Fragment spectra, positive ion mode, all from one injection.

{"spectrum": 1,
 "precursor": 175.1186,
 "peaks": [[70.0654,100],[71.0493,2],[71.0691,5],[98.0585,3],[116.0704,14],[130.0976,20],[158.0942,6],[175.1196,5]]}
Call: Likely Arginine, NC(N)=NCCCC(N)C(=O)O (C6H14N4O2, [M+H]+). Class: Carboxylic acids and derivatives. Eluted at 0.3 min.
Assigned peaks: 70.0654: C4H8N+; 116.0704: C5H10NO2+ from *CCCC(N)C(=O)O; 130.0976: C5H12N3O+; 175.1196: C6H15N4O2+ precursor
Chance of each structure for C6H14N4O2 [M+H]+: 0.85 Arginine, NC(N)=NCCCC(N)C(=O)O; 0.15 something else

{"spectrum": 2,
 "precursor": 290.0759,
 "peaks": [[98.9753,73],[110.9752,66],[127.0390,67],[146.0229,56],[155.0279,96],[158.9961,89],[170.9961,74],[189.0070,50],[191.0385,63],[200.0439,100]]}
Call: Fragments with one fitting formula: 127.0390 C6H7O3+. Eluted at 0.3 min.

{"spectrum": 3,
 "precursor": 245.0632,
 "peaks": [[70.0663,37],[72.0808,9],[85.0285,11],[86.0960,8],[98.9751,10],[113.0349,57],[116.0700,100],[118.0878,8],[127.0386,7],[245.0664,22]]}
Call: Fragments with one fitting formula: 113.0349 C4H5N2O2+, 85.0285 C4H5O2+. Eluted at 0.4 min.

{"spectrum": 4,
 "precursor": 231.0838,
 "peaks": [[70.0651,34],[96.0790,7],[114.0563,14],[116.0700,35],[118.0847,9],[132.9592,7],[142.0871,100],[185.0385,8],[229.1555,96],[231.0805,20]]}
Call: Fragments with one fitting formula: 70.0651 C4H8N+. Commonly read as 70.0651 (proline immonium), though other structures fit. Eluted at 0.4 min.

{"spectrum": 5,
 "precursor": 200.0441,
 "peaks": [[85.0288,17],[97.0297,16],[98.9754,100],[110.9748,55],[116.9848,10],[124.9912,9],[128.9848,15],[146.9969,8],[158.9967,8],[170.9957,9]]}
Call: Likely calcium adduct ion: CaC4H13N2O3Na+. Eluted at 0.4 min.

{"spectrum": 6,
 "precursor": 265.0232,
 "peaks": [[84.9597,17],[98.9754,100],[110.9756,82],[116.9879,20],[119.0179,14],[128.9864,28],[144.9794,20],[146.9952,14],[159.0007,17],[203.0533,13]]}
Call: Likely calcium adduct ion: CaC8H12NO5Na+. Eluted at 0.6 min.

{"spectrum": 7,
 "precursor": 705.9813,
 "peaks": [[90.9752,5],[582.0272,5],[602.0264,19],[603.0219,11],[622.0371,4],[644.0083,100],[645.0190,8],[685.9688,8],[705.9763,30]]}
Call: No confident match or formula. Eluted at 1.6 min.

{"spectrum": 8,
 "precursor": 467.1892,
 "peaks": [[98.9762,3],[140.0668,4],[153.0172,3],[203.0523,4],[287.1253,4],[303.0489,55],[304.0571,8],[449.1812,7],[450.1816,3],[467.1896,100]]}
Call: The ion is C21H32NaO10+. A better scan would help confirm this. Eluted at 3.0 min.

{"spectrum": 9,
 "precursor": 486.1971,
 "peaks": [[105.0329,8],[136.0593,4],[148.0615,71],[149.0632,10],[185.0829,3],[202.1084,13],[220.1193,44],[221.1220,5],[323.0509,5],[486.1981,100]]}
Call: Likely formula C23H27N5O7 ([M+H]+, ion C23H28N5O7+). Eluted at 3.5 min.
Assigned peaks: 105.0329: C7H5O+; 148.0615: C6H6N5+; 202.1084: C10H12N5+; 220.1193: C10H14N5O+; 486.1981: C23H28N5O7+ precursor
Chance of each structure for C23H27N5O7 [M+H]+: 0.15 CC(=CCNc1ncnc2nc[nH]c12)COC1OC(COC(=O)c2ccccc2)C(O)C(O)C1O (in silico); 0.04 CC(=CCNc1ncnc2nc[nH]c12)COC1OC(CO)C(O)C(O)C1OC(=O)c1ccccc1 (in silico); 0.81 something else

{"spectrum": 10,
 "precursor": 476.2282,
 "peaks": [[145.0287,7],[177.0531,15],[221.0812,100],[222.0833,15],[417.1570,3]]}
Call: Tentative composition C25H34NO8+. Eluted at 3.6 min.
Assigned peaks: 145.0287: C9H5O2+; 221.0812: C12H13O4+

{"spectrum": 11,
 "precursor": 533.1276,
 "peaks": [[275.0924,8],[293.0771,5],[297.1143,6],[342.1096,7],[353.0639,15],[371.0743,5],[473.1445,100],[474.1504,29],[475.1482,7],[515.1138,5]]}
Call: Tentative composition C23H26NaO13+. A better scan would help confirm this. Eluted at 3.6 min.

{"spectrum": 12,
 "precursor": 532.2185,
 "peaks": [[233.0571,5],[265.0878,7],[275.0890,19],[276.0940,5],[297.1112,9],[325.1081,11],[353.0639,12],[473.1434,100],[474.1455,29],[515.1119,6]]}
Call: Tentative composition C27H34NO10+. A better scan would help confirm this. Eluted at 3.6 min.
Assigned peaks: 297.1112: C18H17O4+; 473.1434: C24H25O10+

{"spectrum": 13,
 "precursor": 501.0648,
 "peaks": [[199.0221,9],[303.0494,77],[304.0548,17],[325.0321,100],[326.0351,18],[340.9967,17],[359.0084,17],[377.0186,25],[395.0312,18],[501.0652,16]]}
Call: Tentatively Quercetin-3-O-glucuronide, O=C(O)C1OC(Oc2c(-c3ccc(O)c(O)c3)oc3cc(O)cc(O)c3c2=O)C(O)C(O)C1O or a related isomer (C21H18O13, [M+Na]+). Class: Flavonoids. Eluted at 4.0 min.
Assigned peaks: 303.0494: C15H11O7+; 325.0321: C15H10NaO7+; 501.0652: C21H18NaO13+ precursor
Chance of each structure for C21H18O13 [M+Na]+: 0.30 Quercetin-3-O-glucuronide, O=C(O)C1OC(Oc2c(-c3ccc(O)c(O)c3)oc3cc(O)cc(O)c3c2=O)C(O)C(O)C1O; 0.07 Hypolaetin 8-glucuronide, O=C(O)C1OC(Oc2c(O)cc(O)c3c(=O)cc(-c4ccc(O)c(O)c4)oc23)C(O)C(O)C1O; 0.05 O=C(O)C1OC(Oc2cc3oc(-c4ccc(O)c(O)c4)cc(=O)c3c(O)c2O)C(O)C(O)C1O; 0.58 something else

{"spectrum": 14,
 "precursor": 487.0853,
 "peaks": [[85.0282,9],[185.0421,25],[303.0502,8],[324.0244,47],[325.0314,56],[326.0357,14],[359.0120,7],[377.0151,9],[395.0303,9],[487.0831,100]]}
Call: Tentatively Hyperoside, O=c1c(OC2OC(CO)C(O)C(O)C2O)c(-c2ccc(O)c(O)c2)oc2cc(O)cc(O)c12 or a related isomer (C21H20O12, [M+Na]+). Class: Flavonoids. Eluted at 4.0 min.
Assigned peaks: 85.0282: C4H5O2+; 185.0421: C6H10NaO5+; 303.0502: C15H11O7+; 324.0244: C15H9NaO7+•; 325.0314: C15H10NaO7+; 487.0831: C21H20NaO12+ precursor
Chance of each structure for C21H20O12 [M+Na]+: 0.60 Hyperoside, O=c1c(OC2OC(CO)C(O)C(O)C2O)c(-c2ccc(O)c(O)c2)oc2cc(O)cc(O)c12; 0.08 Isoquercitroside, O=c1c(OC2OC(C(O)CO)C(O)C2O)c(-c2ccc(O)c(O)c2)oc2cc(O)cc(O)c12; 0.32 something else

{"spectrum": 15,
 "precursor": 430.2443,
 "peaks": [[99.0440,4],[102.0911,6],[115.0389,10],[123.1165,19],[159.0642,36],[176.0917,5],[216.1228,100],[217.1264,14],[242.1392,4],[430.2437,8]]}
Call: Likely COC(=O)CCC(=O)OCCN1C(C)(C)CC(OC(=O)CCC(=O)OC)CC1(C)C (C21H35NO8, [M+H]+). Class: Carboxylic acids and derivatives. Eluted at 4.1 min.
Assigned peaks: 99.0440: C5H7O2+; 102.0911: C5H12NO+; 115.0389: C5H7O3+ from *C(=O)CCC(=O)OC; 123.1165: C9H15+; 159.0642: C7H11O4+ from *CCOC(=O)CCC(=O)OC; 176.0917: C7H14NO4+; 216.1228: C10H18NO4+; 430.2437: C21H36NO8+ precursor
Chance of each structure for C21H35NO8 [M+H]+: 0.78 COC(=O)CCC(=O)OCCN1C(C)(C)CC(OC(=O)CCC(=O)OC)CC1(C)C; 0.22 something else

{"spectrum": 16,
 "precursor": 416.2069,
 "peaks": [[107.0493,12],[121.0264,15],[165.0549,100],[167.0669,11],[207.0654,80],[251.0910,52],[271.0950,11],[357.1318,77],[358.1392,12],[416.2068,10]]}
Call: Tentative composition C23H30NO6+. Eluted at 4.2 min.
Assigned peaks: 107.0493: C7H7O+; 165.0549: C9H9O3+; 207.0654: C11H11O4+; 251.0910: C13H15O5+; 357.1318: C20H21O6+; 416.2068: C23H30NO6+ precursor

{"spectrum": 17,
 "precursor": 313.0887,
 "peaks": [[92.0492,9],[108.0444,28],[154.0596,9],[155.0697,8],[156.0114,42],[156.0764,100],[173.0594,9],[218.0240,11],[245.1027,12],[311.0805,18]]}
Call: Fragments with one fitting formula: 156.0764 C6H10N3O2+, 155.0697 C8H11O3+, 108.0444 C6H6NO+, 92.0492 C6H6N+. Eluted at 4.5 min.

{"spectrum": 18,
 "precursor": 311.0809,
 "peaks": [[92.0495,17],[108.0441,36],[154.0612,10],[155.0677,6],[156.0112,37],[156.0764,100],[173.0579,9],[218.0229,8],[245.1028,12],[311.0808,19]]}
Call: Likely Sulfadimethoxine, COc1cc(NS(=O)(=O)c2ccc(N)cc2)nc(OC)n1 (C12H14N4O4S, [M+H]+). Eluted at 4.5 min.
Assigned peaks: 92.0495: C6H6N+ from *c1ccc(N)cc1; 108.0441: C6H6NO+; 154.0612: C6H8N3O2+ from *Nc1cc(OC)nc(OC)n1; 156.0112: C6H6NO2S+ from *S(=O)(=O)c1ccc(N)cc1; 156.0764: C6H10N3O2+ from *Nc1cc(OC)nc(OC)n1; 218.0229: C6H8N3O4S+ from *S(=O)(=O)Nc1cc(OC)nc(OC)n1; 245.1028: C12H13N4O2+; 311.0808: C12H15N4O4S+ precursor
Chance of each structure for C12H14N4O4S [M+H]+: 0.79 Sulfadimethoxine, COc1cc(NS(=O)(=O)c2ccc(N)cc2)nc(OC)n1; 0.09 sulphamoprine, COc1cc(OC)nc(NS(=O)(=O)c2ccc(N)cc2)n1; 0.05 Sulfadoxine, COc1ncnc(NS(=O)(=O)c2ccc(N)cc2)c1OC; 0.07 something else

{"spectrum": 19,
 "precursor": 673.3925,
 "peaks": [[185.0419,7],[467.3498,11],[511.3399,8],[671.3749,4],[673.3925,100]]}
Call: Likely Arjunglucoside II, CC1(C)CCC2(C(=O)OC3OC(CO)C(O)C(O)C3O)CCC3(C)C(=CCC4C5(C)CC(O)C(O)C(C)(CO)C5CCC43C)C2C1 or a close isomer (C36H58O10, [M+Na]+). Class: Prenol lipids. Eluted at 4.8 min.
Assigned peaks: 185.0419: C6H10NaO5+; 511.3399: C30H48NaO5+; 673.3925: C36H58NaO10+ precursor
Chance of each structure for C36H58O10 [M+Na]+: 0.23 Rosamultin, CC1CCC2(C(=O)OC3OC(CO)C(O)C(O)C3O)CCC3(C)C(=CCC4C5(C)CC(O)C(O)C(C)(C)C5CCC43C)C2C1(C)O; 0.08 Arjunglucoside II, CC1(C)CCC2(C(=O)OC3OC(CO)C(O)C(O)C3O)CCC3(C)C(=CCC4C5(C)CC(O)C(O)C(C)(CO)C5CCC43C)C2C1; 0.08 Pedunculoside, CC1CCC2(C(=O)OC3OC(CO)C(O)C(O)C3O)CCC3(C)C(=CCC4C5(C)CCC(O)C(C)(CO)C5CCC43C)C2C1(C)O; 0.07 CC1C(CO)CCC2(C(=O)OC3OC(CO)C(O)C(O)C3O)CCC3(C)C(=CCC4C5(C)CC(O)C(O)C(C)(C)C5CCC43C)C12; 0.07 CC1(C)CCC2(C(=O)OC3OC(CO)C(O)C(O)C3O)CCC3(C)C(=CCC4C5(C)CC(O)C(O)C(C)(C)C5CCC43C)C2C1O; 0.47 something else

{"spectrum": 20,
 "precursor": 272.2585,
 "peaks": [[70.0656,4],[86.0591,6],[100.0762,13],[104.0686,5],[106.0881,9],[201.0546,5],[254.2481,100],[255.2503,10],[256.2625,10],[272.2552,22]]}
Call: Likely formula C16H33NO2 ([M+H]+, ion C16H34NO2+). Eluted at 6.0 min.
Assigned peaks: 86.0591: C4H8NO+; 100.0762: C5H10NO+; 254.2481: C16H32NO+; 272.2552: C16H34NO2+ precursor
Chance of each structure for C16H33NO2 [M+H]+: 0.11 CCCCCCCCCCCCN1CCOC(O)C1 (in silico); 0.89 something else

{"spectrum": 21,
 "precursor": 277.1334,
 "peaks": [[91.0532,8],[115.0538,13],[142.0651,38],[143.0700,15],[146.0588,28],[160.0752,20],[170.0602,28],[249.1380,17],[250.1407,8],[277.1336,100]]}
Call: Losses from the precursor: CO to 249.1380. Fragments with one fitting formula: 142.0651 C10H8N+, 115.0538 C9H7+. Eluted at 6.7 min.

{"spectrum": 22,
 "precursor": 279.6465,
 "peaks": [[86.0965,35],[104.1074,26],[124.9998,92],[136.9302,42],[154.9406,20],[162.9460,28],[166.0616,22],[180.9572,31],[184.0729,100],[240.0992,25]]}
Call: Reads as inorganic or metal-containing ion. A better scan would help confirm this. Eluted at 6.8 min.

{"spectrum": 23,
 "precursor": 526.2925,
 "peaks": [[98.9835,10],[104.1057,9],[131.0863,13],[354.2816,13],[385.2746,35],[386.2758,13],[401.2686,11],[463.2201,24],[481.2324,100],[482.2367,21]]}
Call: The ion is C27H45NO7P+. A better scan would help confirm this. Eluted at 6.9 min.

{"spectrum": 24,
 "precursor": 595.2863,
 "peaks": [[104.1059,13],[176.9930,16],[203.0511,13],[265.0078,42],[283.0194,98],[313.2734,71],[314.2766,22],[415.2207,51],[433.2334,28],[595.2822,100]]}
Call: Probably LPI 16:0, C25H49O12P, as [M+Na]+. Eluted at 6.9 min.
Assigned peaks: 176.9930: C3H7NaO5P+; 265.0078: C6H11NaO8P+; 283.0194: C6H13NaO9P+; 313.2734: C19H37O3+; 415.2207: C19H37NaO6P+; 595.2822: C25H49NaO12P+ precursor

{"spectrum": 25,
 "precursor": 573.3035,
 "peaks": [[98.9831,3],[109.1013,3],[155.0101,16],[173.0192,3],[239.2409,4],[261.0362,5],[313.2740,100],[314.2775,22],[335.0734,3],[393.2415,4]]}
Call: Probably LPI 16:0, C25H49O12P, as [M+H]+. Eluted at 6.9 min.
Assigned peaks: 155.0101: C3H8O5P+; 261.0362: C6H14O9P+; 313.2740: C19H37O3+

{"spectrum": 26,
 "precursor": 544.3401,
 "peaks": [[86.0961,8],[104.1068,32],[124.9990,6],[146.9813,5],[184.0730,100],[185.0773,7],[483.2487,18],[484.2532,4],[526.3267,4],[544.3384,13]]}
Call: Probably LPC 20:4, C28H50NO7P, as [M+H]+. Eluted at 6.9 min.
Assigned peaks: 86.0961: C5H12N+; 104.1068: C5H14NO+; 124.9990: C2H6O4P+; 184.0730: C5H15NO4P+; 526.3267: C28H49NO6P+; 544.3384: C28H51NO7P+ precursor

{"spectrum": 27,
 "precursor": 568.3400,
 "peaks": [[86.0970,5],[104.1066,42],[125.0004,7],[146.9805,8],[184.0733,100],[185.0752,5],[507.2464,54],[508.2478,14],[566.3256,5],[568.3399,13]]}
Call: Probably LPC 22:6, C30H50NO7P, as [M+H]+. Eluted at 6.9 min.
Assigned peaks: 86.0970: C5H12N+; 104.1066: C5H14NO+; 125.0004: C2H6O4P+; 184.0733: C5H15NO4P+; 568.3399: C30H51NO7P+ precursor

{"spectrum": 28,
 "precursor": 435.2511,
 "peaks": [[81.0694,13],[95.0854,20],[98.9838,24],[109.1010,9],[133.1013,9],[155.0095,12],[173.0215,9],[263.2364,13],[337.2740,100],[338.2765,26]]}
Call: Tentatively the lipid LPA 18:2 (C21H39O7P, [M+H]+). Eluted at 7.2 min.
Assigned peaks: 81.0694: C6H9+; 95.0854: C7H11+; 98.9838: H4O4P+; 109.1010: C8H13+; 133.1013: C10H13+; 155.0095: C3H8O5P+; 173.0215: C3H10O6P+; 263.2364: C18H31O+; 337.2740: C21H37O3+

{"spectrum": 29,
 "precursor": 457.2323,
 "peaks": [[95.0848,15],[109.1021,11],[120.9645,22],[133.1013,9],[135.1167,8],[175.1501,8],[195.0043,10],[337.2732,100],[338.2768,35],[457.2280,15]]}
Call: The ion is C21H39NaO7P+. A better scan would help confirm this. Eluted at 7.2 min.

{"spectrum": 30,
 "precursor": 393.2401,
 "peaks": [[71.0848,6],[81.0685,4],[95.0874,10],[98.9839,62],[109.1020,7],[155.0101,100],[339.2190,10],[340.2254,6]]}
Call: The ion is C19H38O6P+. Class: Glycerophospholipids. Eluted at 7.5 min.
Assigned peaks: 71.0848: C5H11+; 98.9839: H4O4P+; 109.1020: C8H13+; 155.0101: C3H8O5P+

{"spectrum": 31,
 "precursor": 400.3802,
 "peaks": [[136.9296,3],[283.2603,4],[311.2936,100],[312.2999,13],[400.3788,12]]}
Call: Tentative composition C24H50NO3+. Eluted at 8.5 min.
Assigned peaks: 311.2936: C20H39O2+; 400.3788: C24H50NO3+ precursor
Chance of each structure for C24H50NO3 [M]+: 0.45 2-hydroxyethyl-dimethyl-(2-octadecanoyloxyethyl)azanium, CCCCCCCCCCCCCCCCCC(=O)OCC[N+](C)(C)CCO; 0.55 something else

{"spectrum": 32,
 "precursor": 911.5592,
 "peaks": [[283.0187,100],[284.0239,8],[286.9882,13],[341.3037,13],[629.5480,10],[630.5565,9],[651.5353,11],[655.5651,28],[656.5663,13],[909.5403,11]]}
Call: Probably PI 38:3, C47H85O13P, as [M+Na]+. Eluted at 8.6 min.
Assigned peaks: 283.0187: C6H13NaO9P+; 341.3037: C21H41O3+; 651.5353: C43H71O4+; 655.5651: C43H75O4+

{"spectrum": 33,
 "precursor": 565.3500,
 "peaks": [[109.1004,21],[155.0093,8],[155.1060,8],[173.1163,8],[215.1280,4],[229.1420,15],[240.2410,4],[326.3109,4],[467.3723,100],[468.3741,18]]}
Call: Tentatively the lipid PA 25:1;O (C28H53O9P, [M+H]+). This ion alone may not settle the call. Eluted at 8.8 min.
Assigned peaks: 109.1004: C8H13+; 155.0093: C3H8O5P+; 155.1060: C9H15O2+; 173.1163: C9H17O3+; 467.3723: C28H51O5+

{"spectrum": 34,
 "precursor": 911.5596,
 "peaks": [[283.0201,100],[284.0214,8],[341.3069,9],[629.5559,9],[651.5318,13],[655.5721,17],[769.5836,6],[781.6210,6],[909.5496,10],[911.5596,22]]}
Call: Probably PI 38:3, C47H85O13P, as [M+Na]+. Eluted at 9.0 min.

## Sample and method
Source given for the study: food metagenome
Mass spectrometer: maXis
Material: food and beverage
Extract: ethanol
Method: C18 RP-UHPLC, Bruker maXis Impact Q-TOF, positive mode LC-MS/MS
Project: Global Foodomics dataset 3500
Accession: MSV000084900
